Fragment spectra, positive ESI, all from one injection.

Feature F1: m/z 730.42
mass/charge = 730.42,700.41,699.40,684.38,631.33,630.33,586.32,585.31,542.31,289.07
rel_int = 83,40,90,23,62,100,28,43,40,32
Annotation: Tentative composition C40H60NO11+. (p = 0.55). tR 3.6 min.
Possible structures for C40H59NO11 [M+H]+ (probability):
  Eribulin, C=C1CC2CCC34CC5OC6C(OC7CCC(CC(=O)CC8C(CC9OC(CCC1O2)CC(C)C9=C)OC(CC(O)CN)C8OC)OC7C6O3)C5O4 (0.30)
  not listed (0.70)

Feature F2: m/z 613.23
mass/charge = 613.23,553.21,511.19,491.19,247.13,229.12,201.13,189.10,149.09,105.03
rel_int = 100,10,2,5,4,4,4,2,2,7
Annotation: Tentative composition C30H38NaO12+. (p = 0.72). tR 3.7 min.
Possible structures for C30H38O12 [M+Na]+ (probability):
  CC(=O)OCC12C(OC(C)=O)CCC(C)(O)C13OC(C)(C)C(C(OC(C)=O)C2OC(=O)c1ccccc1)C3OC(C)=O (0.14)
  4-Hydroxy-1,2,6,15-tetraacetyl-9-benzoylagarofuran, CC(=O)OCC12C(OC(=O)c3ccccc3)CC3C(OC(C)=O)C1(OC3(C)C)C(C)(O)CC(OC(C)=O)C2OC(C)=O (0.08)
  CC(=O)OC1CC(C)C23OC(C)(C)C(C(OC(C)=O)C(OC(=O)c4ccccc4)C2(CO)C1OC(C)=O)C3OC(C)=O (0.05)
  CC(=O)OCC12C(OC(=O)c3ccccc3)CCC(C)(O)C13OC(C)(C)C(C(OC(C)=O)C2OC(C)=O)C3OC(C)=O (0.03)
  not listed (0.70)

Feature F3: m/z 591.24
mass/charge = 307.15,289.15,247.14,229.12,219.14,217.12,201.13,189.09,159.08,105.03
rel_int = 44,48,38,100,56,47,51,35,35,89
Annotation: Tentative composition C30H39O12+. (p = 0.83). tR 3.7 min.
Possible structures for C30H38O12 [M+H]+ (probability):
  4-Hydroxy-1,2,6,15-tetraacetyl-9-benzoylagarofuran, CC(=O)OCC12C(OC(=O)c3ccccc3)CC3C(OC(C)=O)C1(OC3(C)C)C(C)(O)CC(OC(C)=O)C2OC(C)=O (0.20)
  CC(=O)OCC12C(OC(C)=O)CCC(C)(O)C13OC(C)(C)C(C(OC(C)=O)C2OC(=O)c1ccccc1)C3OC(C)=O (0.05)
  not listed (0.75)

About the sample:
Instrument: Maxis II HD Bruker q-TOF
Run type: standard
Study: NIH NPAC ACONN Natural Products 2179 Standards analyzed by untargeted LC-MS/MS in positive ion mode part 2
